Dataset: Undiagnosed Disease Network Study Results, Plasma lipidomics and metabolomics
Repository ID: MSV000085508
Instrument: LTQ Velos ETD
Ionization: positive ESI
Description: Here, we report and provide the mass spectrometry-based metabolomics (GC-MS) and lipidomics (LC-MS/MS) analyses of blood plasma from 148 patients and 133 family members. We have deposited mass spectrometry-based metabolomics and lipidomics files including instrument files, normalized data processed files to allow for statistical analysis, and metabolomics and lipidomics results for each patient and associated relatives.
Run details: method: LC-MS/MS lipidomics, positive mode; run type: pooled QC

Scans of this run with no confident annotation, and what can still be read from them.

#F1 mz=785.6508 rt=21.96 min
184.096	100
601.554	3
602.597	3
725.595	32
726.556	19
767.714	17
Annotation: Likely the lipid SM 40:2;O2 (C45H89N2O6P, [M+H]+). Estimated probability 0.82.
Assigned peaks: 725.595 = C42H82N2O5P+; 184.096 = C9H14NO3+

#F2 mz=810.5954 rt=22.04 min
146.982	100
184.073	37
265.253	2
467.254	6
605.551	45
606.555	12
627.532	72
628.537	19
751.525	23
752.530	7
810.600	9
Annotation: Ion formula C44H86NNaO8P+; adduct and structure open. A better scan would help confirm this. Estimated probability 0.92.
Assigned peaks: 810.600 = C44H86NNaO8P+ (precursor); 751.525 = C41H77NaO8P+; 605.551 = C39H73O4+; 467.254 = C23H41NaO6P+; 146.982 = C2H5NaO4P+

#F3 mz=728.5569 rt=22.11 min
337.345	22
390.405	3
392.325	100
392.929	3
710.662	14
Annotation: Ion formula C41H79NO7P+; adduct and structure open. A better scan would help confirm this.

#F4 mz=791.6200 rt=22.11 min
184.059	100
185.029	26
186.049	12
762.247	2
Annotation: Ion formula probably C47H84NO8+.

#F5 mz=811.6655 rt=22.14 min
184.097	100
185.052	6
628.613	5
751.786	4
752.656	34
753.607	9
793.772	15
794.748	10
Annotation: Likely the lipid SM 42:3;O2 (C47H91N2O6P, [M+H]+). A better scan would help confirm this. Estimated probability 0.87.
Assigned peaks: 184.097 = C9H14NO3+

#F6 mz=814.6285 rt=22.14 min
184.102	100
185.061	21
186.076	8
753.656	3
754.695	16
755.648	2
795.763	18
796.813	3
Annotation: Ion formula C46H89NO8P+; adduct and structure open. A better scan would help confirm this.

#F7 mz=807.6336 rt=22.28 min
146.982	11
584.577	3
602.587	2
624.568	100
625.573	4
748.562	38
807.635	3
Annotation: Tentatively the lipid SM 40:2;O2 (C45H89N2O6P, [M+Na]+). Estimated probability 0.51.
Assigned peaks: 807.635 = C45H89N2NaO6P+ (precursor); 748.562 = C42H80NNaO6P+; 624.568 = C40H75NNaO2+; 146.982 = C2H5NaO4P+

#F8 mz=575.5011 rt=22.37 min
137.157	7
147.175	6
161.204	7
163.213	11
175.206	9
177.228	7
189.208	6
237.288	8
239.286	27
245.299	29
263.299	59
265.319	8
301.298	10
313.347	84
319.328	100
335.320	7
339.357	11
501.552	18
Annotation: Ion formula probably C37H67O4+. A better scan would help confirm this.

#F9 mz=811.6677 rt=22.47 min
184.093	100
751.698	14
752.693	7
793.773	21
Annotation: Ion formula probably C47H92N2O6P+. A better scan would help confirm this.

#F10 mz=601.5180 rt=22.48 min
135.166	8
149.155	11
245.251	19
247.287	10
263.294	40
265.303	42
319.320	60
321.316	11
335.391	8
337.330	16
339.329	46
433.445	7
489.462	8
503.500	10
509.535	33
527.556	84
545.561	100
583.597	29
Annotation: Ion formula probably C39H69O4+. A better scan would help confirm this.

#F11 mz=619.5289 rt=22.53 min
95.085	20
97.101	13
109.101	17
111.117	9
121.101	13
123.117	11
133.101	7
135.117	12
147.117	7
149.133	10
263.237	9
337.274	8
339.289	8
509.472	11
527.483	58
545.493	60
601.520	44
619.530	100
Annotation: Ion formula probably C39H71O5+.
Assigned peaks: 619.530 = C39H71O5+ (precursor); 601.520 = C39H69O4+; 545.493 = C36H65O3+; 527.483 = C36H63O2+; 509.472 = C36H61O+; 339.289 = C21H39O3+; 337.274 = C21H37O3+; 263.237 = C18H31O+; 149.133 = C11H17+; 147.117 = C11H15+; 135.117 = C10H15+; 133.101 = C10H13+; 123.117 = C9H15+; 121.101 = C9H13+; 111.117 = C8H15+; 109.101 = C8H13+; 97.101 = C7H13+; 95.085 = C7H11+

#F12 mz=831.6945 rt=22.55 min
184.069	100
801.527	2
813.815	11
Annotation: Ion formula probably C47H96N2O7P+.

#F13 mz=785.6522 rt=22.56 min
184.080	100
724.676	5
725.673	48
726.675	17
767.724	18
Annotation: Ion formula probably C45H90N2O6P+. A better scan would help confirm this.

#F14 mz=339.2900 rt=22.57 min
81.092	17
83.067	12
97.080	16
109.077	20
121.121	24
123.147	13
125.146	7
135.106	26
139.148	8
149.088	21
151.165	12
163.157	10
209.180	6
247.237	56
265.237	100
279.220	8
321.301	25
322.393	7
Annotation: Ion formula C21H39O3+; adduct and structure open. A better scan would help confirm this.

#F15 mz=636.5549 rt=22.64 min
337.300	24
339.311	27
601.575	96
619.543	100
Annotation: Ion formula probably C39H74NO5+. A better scan would help confirm this. Some main peaks are unassigned, so the spectrum may be mixed.

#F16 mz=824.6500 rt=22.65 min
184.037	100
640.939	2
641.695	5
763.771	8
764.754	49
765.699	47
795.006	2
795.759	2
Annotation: Ion C48H91NO7P+, likely [M+H]+ of C48H90NO7P; structure open. A better scan would help confirm this. Estimated probability 0.75.
Assigned peaks: 641.695 = C46H89+; 184.037 = C4H11NO5P+

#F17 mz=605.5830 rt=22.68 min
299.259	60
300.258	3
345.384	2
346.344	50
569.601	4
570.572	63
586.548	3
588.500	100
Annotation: Likely inorganic or metal-containing ion. A better scan would help confirm this. Estimated probability 0.78.

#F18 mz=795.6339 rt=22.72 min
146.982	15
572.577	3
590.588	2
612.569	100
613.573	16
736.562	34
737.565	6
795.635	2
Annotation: Ion C44H89N2NaO6P+, likely [M+Na]+ of C44H89N2O6P; structure open. Likely class: Sphingolipids. Estimated probability 0.78.
Assigned peaks: 795.635 = C44H89N2NaO6P+ (precursor); 736.562 = C41H80NNaO6P+; 146.982 = C2H5NaO4P+

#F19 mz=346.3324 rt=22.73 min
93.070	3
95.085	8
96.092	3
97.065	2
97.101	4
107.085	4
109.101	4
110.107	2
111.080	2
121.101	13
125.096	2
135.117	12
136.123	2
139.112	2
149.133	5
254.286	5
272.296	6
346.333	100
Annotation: By mass alone: 139.112 C9H15O+, 135.117 C10H15+, 125.096 C8H13O+, 121.101 C9H13+, 111.080 C7H11O+, 109.101 C8H13+, 107.085 C8H11+, 97.101 C7H13+, 97.065 C6H9O+, 95.085 C7H11+, 93.070 C7H9+. Formula: undetermined. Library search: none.

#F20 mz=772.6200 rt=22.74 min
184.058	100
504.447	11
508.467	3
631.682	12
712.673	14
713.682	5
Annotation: Ion formula probably C44H87NO7P+. A better scan would help confirm this.

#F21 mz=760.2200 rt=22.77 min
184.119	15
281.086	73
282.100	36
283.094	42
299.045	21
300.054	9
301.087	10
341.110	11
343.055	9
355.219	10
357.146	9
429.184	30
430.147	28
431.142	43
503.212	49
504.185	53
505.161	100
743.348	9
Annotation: Likely siloxane background ion. A better scan would help confirm this. Estimated probability 0.93.

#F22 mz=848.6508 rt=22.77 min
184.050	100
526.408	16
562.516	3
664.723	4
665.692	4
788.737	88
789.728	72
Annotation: Ion formula probably C50H91NO7P+. A better scan would help confirm this.

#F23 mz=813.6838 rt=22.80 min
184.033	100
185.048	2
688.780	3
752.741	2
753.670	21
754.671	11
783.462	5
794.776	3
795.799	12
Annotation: Ion formula probably C47H94N2O6P+. A better scan would help confirm this. Some main peaks are unassigned, so the spectrum may be mixed.

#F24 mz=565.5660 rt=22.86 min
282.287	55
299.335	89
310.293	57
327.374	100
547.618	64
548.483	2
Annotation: Ion formula C36H73N2O2+; adduct and structure open. A better scan would help confirm this. Some main peaks are unassigned, so the spectrum may be mixed.

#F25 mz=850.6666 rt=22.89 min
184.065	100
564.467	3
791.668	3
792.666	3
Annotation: Tentatively the lipid PC 42:3 (C50H94NO8P, [M+H-H2O]+). Estimated probability 0.59.
